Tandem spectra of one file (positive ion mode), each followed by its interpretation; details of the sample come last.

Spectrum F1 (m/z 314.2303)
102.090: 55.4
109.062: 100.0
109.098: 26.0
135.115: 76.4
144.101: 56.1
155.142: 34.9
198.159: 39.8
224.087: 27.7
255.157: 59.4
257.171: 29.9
Tentative composition C17H32NO4+. (p = 0.87). Eluted at 2.3 min. Collision energy 23.
Peak formulas, by exact mass: 102.090 C5H12NO+ | 135.115 C10H15+ | 144.101 C7H14NO2+ | 155.142 C10H19O+ | 255.157 C14H23O4+ (loss of C3H9N) | 257.171 C14H25O4+ (loss of C3H7N)

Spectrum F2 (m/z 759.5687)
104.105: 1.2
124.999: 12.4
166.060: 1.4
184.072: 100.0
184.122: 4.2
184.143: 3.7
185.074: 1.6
Likely the lipid PC 34:2 (C42H80NO8P, [M+H]+). What was isolated is the M+1 isotope of that ion. (p = 0.74). Eluted at 2.4 min. Collision energy 58.3.

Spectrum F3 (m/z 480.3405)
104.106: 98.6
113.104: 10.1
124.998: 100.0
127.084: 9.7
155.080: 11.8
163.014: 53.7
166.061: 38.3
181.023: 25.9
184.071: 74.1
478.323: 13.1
Likely formula C24H50NO6P ([M+H]+, ion C24H51NO6P+). Likely class: Glycerophospholipids. (p = 0.95). Eluted at 2.9 min. Collision energy 36.
Peak formulas, by exact mass: 104.106 C5H14NO+ | 124.998 C2H6O4P+ | 163.014 C5H8O4P+ | 166.061 C5H13NO3P+ | 184.071 C5H15NO4P+

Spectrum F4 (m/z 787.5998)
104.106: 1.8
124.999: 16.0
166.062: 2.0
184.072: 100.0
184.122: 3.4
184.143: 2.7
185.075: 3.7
Tentative composition C44H85NO8P+. Likely class: Glycerophospholipids. What was isolated is the M+1 isotope of that ion. (p = 0.87). Eluted at 2.2 min. Collision energy 61.

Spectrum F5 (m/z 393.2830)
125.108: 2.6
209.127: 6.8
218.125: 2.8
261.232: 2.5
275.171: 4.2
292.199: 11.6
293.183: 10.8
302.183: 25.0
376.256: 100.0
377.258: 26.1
[M+NH4]+ of C21H33N3O3; a weak lead is CC(C)(C)C(=O)Nc1cc(NC(=O)C(C)(C)C)cc(NC(=O)C(C)(C)C)c1 or something close to it. Likely class: Benzene and substituted derivatives. (p = 0.52). Eluted at 1.4 min. Collision energy 29.
Structure candidates for C21H33N3O3 [M+NH4]+, most likely first: CC(C)(C)C(=O)Nc1cc(NC(=O)C(C)(C)C)cc(NC(=O)C(C)(C)C)c1, p=0.38 | N-[3,5-bis(2-methylbutanoylamino)phenyl]-2-methylbutanamide, CCC(C)C(=O)Nc1cc(NC(=O)C(C)CC)cc(NC(=O)C(C)CC)c1, p=0.05 | none of these, p=0.57
Peak formulas, by exact mass: 209.127 C11H17N2O2+ | 292.199 C16H26N3O2+ | 293.183 C16H25N2O3+ | 376.256 C21H34N3O3+ (loss of NH3)

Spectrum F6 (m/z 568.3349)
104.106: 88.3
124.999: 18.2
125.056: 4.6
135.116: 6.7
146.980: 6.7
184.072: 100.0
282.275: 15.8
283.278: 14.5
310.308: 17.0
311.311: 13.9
Tentative composition C28H52NNaO7P+. Another ion of the same compound would help confirm this. (p = 0.61). Eluted at 2.8 min. Collision energy 43.
Peak formulas, by exact mass: 104.106 C5H14NO+ | 125.056 C5H10NaO2+ | 135.116 C10H15+ | 146.980 C2H5NaO4P+ | 282.275 C18H36NO+ | 310.308 C20H40NO+

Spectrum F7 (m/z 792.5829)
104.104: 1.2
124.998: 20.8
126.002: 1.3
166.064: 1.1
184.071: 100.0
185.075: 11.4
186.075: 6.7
Likely the lipid PC O-38:6 (C46H82NO7P, [M+H]+). (p = 0.86). Eluted at 2.3 min. Collision energy 61.
Peak formulas, by exact mass: 124.998 C2H6O4P+ | 184.071 C5H15NO4P+

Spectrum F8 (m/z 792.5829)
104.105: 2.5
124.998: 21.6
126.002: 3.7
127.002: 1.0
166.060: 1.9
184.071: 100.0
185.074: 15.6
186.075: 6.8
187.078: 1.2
Likely the lipid PC O-38:6 (C46H82NO7P, [M+H]+). (p = 0.85). Eluted at 1.8 min. Collision energy 61.
Peak formulas, by exact mass: 124.998 C2H6O4P+ | 184.071 C5H15NO4P+

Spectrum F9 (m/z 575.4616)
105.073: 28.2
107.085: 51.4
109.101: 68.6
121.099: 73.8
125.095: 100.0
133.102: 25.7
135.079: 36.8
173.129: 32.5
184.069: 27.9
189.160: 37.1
Fragments with one fitting formula: 135.079 C9H11O+, 125.095 C8H13O+, 121.099 C9H13+, 107.085 C8H11+. Formula: undetermined. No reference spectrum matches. Eluted at 2.7 min. Collision energy 44.

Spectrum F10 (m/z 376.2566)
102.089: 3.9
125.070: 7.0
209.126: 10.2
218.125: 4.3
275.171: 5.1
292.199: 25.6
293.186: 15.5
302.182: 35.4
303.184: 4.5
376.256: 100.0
[M+H]+ of C21H33N3O3; a weak lead is CC(C)(C)C(=O)Nc1cc(NC(=O)C(C)(C)C)cc(NC(=O)C(C)(C)C)c1 or something close to it. Likely class: Benzene and substituted derivatives. (p = 0.52). Eluted at 1.4 min. Collision energy 28.
Structure candidates for C21H33N3O3 [M+H]+, most likely first: CC(C)(C)C(=O)Nc1cc(NC(=O)C(C)(C)C)cc(NC(=O)C(C)(C)C)c1, p=0.40 | none of these, p=0.60
Peak formulas, by exact mass: 102.089 C5H12NO+ | 125.070 C6H9N2O+ | 209.126 C11H17N2O2+ | 292.199 C16H26N3O2+ (loss of C5H8O) | 293.186 C19H23N3+• | 302.182 C17H24N3O2+ (loss of C4H10O) | 376.256 C21H34N3O3+ precursor

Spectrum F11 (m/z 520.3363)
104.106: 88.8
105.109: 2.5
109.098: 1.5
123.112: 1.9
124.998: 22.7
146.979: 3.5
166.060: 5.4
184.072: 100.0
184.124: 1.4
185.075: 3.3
Likely formula C26H50NO7P ([M+H]+, ion C26H51NO7P+). Likely class: Glycerophospholipids. (p = 0.96). Eluted at 2.6 min. Collision energy 39.
Peak formulas, by exact mass: 104.106 C5H14NO+ | 124.998 C2H6O4P+ | 184.072 C5H15NO4P+

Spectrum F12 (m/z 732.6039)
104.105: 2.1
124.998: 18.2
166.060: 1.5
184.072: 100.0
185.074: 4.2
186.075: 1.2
The ion is C41H84N2O6P+. Likely class: Sphingolipids. What was isolated is the M+1 isotope of that ion. (p = 0.98). Eluted at 1.6 min. Collision energy 56.

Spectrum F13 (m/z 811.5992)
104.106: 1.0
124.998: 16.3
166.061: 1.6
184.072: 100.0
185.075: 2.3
A weak lead: PC 38:4, C46H84NO8P, [M+H]+. What was isolated is the M+1 isotope of that ion. (p = 0.66). Eluted at 2.0 min. Collision energy 62.

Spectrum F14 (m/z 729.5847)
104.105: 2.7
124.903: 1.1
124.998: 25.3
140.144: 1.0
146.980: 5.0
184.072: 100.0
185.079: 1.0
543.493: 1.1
Likely formula C41H81N2O6P ([M+H]+, ion C41H82N2O6P+). Likely class: Sphingolipids. (p = 0.99). Eluted at 1.9 min. Collision energy 55.9.
Peak formulas, by exact mass: 124.998 C2H6O4P+ | 184.072 C5H15NO4P+

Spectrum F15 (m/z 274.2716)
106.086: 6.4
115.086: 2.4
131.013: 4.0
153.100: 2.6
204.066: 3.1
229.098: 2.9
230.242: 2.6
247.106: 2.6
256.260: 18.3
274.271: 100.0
Tentative composition C16H36NO2+. Eluted at 1.5 min. Collision energy 19.

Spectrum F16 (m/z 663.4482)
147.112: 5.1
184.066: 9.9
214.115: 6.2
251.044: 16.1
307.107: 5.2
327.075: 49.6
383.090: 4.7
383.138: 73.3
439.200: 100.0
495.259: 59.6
[M+H]+ of C42H63O4P; probably Tris(2,4-di-tert-butylphenyl)phosphate, CC(C)(C)c1ccc(OP(=O)(Oc2ccc(C(C)(C)C)cc2C(C)(C)C)Oc2ccc(C(C)(C)C)cc2C(C)(C)C)c(C(C)(C)C)c1 or a near isomer. Likely class: Organic phosphoric acids and derivatives. (p = 0.79). Eluted at 2.5 min. Collision energy 51.
Structure candidates for C42H63O4P [M+H]+, most likely first: Tris(2,4-di-tert-butylphenyl)phosphate, CC(C)(C)c1ccc(OP(=O)(Oc2ccc(C(C)(C)C)cc2C(C)(C)C)Oc2ccc(C(C)(C)C)cc2C(C)(C)C)c(C(C)(C)C)c1, p=0.41 | tris(3,5-ditert-butylphenyl) phosphate, CC(C)(C)c1cc(OP(=O)(Oc2cc(C(C)(C)C)cc(C(C)(C)C)c2)Oc2cc(C(C)(C)C)cc(C(C)(C)C)c2)cc(C(C)(C)C)c1, p=0.03 | none of these, p=0.56
Peak formulas, by exact mass: 251.044 C12H12O4P+ | 307.107 C16H20O4P+ | 327.075 C18H16O4P+ | 383.138 C22H24O4P+ | 439.200 C26H32O4P+

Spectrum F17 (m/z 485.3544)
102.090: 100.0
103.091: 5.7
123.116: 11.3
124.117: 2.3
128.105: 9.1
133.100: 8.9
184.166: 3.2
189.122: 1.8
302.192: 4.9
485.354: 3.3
[M+H]+ of C26H48N2O6; a weak lead is CC1(C)CC(OC(=O)CCC(=O)OC2CC(C)(C)N(CCO)C(C)(C)C2)CC(C)(C)N1CCO or something close to it. Likely class: Piperidines. (p = 0.52). Eluted at 1.5 min. Collision energy 36.
Structure candidates for C26H48N2O6 [M+H]+, most likely first: CC1(C)CC(OC(=O)CCC(=O)OC2CC(C)(C)N(CCO)C(C)(C)C2)CC(C)(C)N1CCO, p=0.41 | CCON1C(C)(C)CC(OC(=O)CCC(=O)OC2CC(C)(C)N(OCC)C(C)(C)C2)CC1(C)C, p=0.04 | none of these, p=0.55
Peak formulas, by exact mass: 102.090 C5H12NO+ | 123.116 C9H15+ | 128.105 C7H14NO+ | 133.100 C10H13+ | 302.192 C15H28NO5+ | 485.354 C26H49N2O6+ precursor

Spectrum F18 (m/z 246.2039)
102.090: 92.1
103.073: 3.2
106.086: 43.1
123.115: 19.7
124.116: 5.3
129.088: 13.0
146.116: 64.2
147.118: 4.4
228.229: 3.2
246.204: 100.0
Fragments with one fitting formula: 146.116 C7H16NO2+, 102.090 C5H12NO+. Formula: undetermined. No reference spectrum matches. Eluted at 1.5 min. Collision energy 17.

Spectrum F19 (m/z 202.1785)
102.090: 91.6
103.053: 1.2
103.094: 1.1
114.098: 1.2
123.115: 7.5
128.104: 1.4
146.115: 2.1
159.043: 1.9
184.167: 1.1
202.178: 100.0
[M+H]+ of C11H23NO2, probably 4-Hydroxy-1-(2-hydroxyethyl)-2,2,6,6-tetramethylpiperidine, CC1(C)CC(O)CC(C)(C)N1CCO. Likely class: Piperidines. (p = 0.71). Eluted at 1.4 min. Collision energy 14.
Structure candidates for C11H23NO2 [M+H]+, most likely first: 4-Hydroxy-1-(2-hydroxyethyl)-2,2,6,6-tetramethylpiperidine, CC1(C)CC(O)CC(C)(C)N1CCO, p=0.71 | 1-(2-hydroxyethyl)-2,2,5,6-tetramethylpiperidin-4-ol, CC1C(O)CC(C)(C)N(CCO)C1C, p=0.03 | none of these, p=0.26
Peak formulas, by exact mass: 102.090 C5H12NO+ | 123.115 C9H15+ (loss of C2H9NO2) | 202.178 C11H24NO2+ precursor

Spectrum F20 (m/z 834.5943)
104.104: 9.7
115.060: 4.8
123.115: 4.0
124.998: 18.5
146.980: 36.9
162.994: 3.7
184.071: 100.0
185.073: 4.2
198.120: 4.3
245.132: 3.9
Likely the lipid PC 40:6 (C48H84NO8P, [M+H]+). (p = 0.82). Eluted at 2.8 min. Collision energy 64.3.
Peak formulas, by exact mass: 123.115 C9H15+ | 124.998 C2H6O4P+ | 184.071 C5H15NO4P+

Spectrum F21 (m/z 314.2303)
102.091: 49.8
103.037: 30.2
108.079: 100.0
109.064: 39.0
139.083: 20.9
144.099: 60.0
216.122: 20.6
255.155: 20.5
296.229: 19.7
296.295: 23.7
Tentative composition C17H32NO4+. Some main peaks are unassigned, so the spectrum may be mixed. Eluted at 2.8 min. Collision energy 23.

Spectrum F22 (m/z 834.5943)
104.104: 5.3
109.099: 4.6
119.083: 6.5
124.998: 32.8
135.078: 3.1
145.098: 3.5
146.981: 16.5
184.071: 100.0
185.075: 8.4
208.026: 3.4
Likely the lipid PC 40:6 (C48H84NO8P, [M+H]+). (p = 0.84). Eluted at 1.9 min. Collision energy 64.3.
Peak formulas, by exact mass: 109.099 C8H13+ | 119.083 C9H11+ | 124.998 C2H6O4P+ | 184.071 C5H15NO4P+

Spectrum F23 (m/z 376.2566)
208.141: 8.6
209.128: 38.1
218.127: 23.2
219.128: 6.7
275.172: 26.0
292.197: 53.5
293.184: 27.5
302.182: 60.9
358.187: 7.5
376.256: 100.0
[M+H]+ of C21H33N3O3; a weak lead is CC(C)(C)C(=O)Nc1cc(NC(=O)C(C)(C)C)cc(NC(=O)C(C)(C)C)c1 or something close to it. Likely class: Benzene and substituted derivatives. (p = 0.52). Eluted at 2.6 min. Collision energy 28.
Structure candidates for C21H33N3O3 [M+H]+, most likely first: CC(C)(C)C(=O)Nc1cc(NC(=O)C(C)(C)C)cc(NC(=O)C(C)(C)C)c1, p=0.39 | none of these, p=0.61
Peak formulas, by exact mass: 208.141 C11H18N3O+ | 218.127 C12H16N3O+ | 275.172 C16H23N2O2+ | 293.184 C16H25N2O3+ (loss of C5H9N) | 302.182 C17H24N3O2+ (loss of C4H10O) | 376.256 C21H34N3O3+ precursor

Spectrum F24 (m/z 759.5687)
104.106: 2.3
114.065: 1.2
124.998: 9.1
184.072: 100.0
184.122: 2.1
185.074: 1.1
Likely the lipid PC 34:2 (C42H80NO8P, [M+H]+). What was isolated is the M+1 isotope of that ion. (p = 0.76). Eluted at 2.7 min. Collision energy 58.3.

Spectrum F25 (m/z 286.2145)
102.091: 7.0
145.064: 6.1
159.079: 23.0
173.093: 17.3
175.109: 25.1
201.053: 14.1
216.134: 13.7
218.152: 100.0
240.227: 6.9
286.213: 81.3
Precursor loses C5H8 to 218.152. Candidate ion formulas, none certain: C19H28NO+ 0.82. Top candidate: [M+H]+ of C19H27NO. Assuming C19H28NO+: main product ions: 218.152 C14H20NO+, 175.109 C12H15O+, 159.079 C11H11O+, 145.064 C10H9O+, 102.091 C5H12NO+. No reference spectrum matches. Eluted at 1.5 min. Collision energy 20.

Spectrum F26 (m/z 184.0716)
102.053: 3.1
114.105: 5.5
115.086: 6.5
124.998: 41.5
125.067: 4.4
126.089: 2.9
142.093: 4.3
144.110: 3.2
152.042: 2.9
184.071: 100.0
The ion is C5H15NO4P+. A better scan would help confirm this. (p = 0.98). Eluted at 2.9 min. Collision energy 12.
Peak formulas, by exact mass: 124.998 C2H6O4P+ (loss of C3H9N) | 184.071 C5H15NO4P+ precursor

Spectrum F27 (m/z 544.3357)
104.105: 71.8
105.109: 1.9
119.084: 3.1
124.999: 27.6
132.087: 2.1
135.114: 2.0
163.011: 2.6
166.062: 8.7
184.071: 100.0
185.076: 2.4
Likely the lipid LPC 20:4 (C28H50NO7P, [M+H]+). (p = 0.88). Eluted at 2.4 min. Collision energy 41.
Peak formulas, by exact mass: 104.105 C5H14NO+ | 124.999 C2H6O4P+ | 166.062 C5H13NO3P+ | 184.071 C5H15NO4P+

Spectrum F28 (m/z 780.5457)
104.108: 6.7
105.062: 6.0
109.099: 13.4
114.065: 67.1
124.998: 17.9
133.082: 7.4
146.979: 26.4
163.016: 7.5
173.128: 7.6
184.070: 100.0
Tentative composition C44H79NO8P+. Likely class: Glycerophospholipids. A better scan would help confirm this. (p = 0.83). Eluted at 2.5 min. Collision energy 60.
Peak formulas, by exact mass: 124.998 C2H6O4P+ | 184.070 C9H12O4+•

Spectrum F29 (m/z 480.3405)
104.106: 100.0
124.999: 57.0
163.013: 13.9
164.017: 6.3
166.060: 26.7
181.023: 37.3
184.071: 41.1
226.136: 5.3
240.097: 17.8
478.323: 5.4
Likely formula C24H50NO6P ([M+H]+, ion C24H51NO6P+). Likely class: Glycerophospholipids. (p = 0.96). Eluted at 2.5 min. Collision energy 36.
Peak formulas, by exact mass: 104.106 C5H14NO+ | 124.999 C2H6O4P+ | 163.013 C5H8O4P+ | 166.060 C9H10O3+• | 181.023 C5H10O5P+ | 184.071 C5H15NO4P+ | 240.097 C8H19NO5P+

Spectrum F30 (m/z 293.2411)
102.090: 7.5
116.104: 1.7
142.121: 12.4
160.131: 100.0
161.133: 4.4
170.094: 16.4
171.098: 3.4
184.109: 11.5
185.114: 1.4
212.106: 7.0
Tentatively Edetol, CC(O)CN(CCN(CC(C)O)CC(C)O)CC(C)O (C14H32N2O4, [M+H]+). The call may need more than this one scan. (p = 0.63). Eluted at 1.3 min. Collision energy 21.
Structure candidates for C14H32N2O4 [M+H]+, most likely first: Edetol, CC(O)CN(CCN(CC(C)O)CC(C)O)CC(C)O, p=0.63 | none of these, p=0.37
Peak formulas, by exact mass: 102.090 C5H12NO+ | 142.121 C8H16NO+ | 160.131 C8H18NO2+

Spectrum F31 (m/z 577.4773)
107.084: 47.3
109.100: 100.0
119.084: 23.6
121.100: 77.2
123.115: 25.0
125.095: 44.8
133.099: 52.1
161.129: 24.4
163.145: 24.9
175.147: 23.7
Fragments with one fitting formula: 125.095 C8H13O+, 123.115 C9H15+, 121.100 C9H13+, 109.100 C8H13+, 107.084 C8H11+. Formula: undetermined. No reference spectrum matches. Eluted at 2.7 min. Collision energy 44.

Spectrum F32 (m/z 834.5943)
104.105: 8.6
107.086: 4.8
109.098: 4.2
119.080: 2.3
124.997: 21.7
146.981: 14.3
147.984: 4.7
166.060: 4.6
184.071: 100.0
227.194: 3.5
Likely formula C48H84NO8P ([M+H]+, ion C48H85NO8P+). Likely class: Glycerophospholipids. A better scan would help confirm this. (p = 0.87). Eluted at 2.4 min. Collision energy 64.3.
Peak formulas, by exact mass: 166.060 C5H13NO3P+ | 184.071 C5H15NO4P+

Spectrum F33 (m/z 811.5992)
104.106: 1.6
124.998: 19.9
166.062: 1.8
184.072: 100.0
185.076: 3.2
A weak lead: PC 38:4, C46H84NO8P, [M+H]+. What was isolated is the M+1 isotope of that ion. (p = 0.70). Eluted at 2.6 min. Collision energy 62.

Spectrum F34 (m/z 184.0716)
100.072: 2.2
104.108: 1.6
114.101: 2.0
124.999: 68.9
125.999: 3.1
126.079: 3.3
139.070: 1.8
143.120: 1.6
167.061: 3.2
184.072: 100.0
The ion is C5H15NO4P+. A better scan would help confirm this. (p = 0.98). Eluted at 1.7 min. Collision energy 12.
Peak formulas, by exact mass: 124.999 C2H6O4P+ (loss of C3H9N) | 184.072 C5H15NO4P+ precursor

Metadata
Sample origin: Homo sapiens
MS platform: Agilent 6550 QTOF
Material: follicular fluid
Method: HILIC positive mode
Sample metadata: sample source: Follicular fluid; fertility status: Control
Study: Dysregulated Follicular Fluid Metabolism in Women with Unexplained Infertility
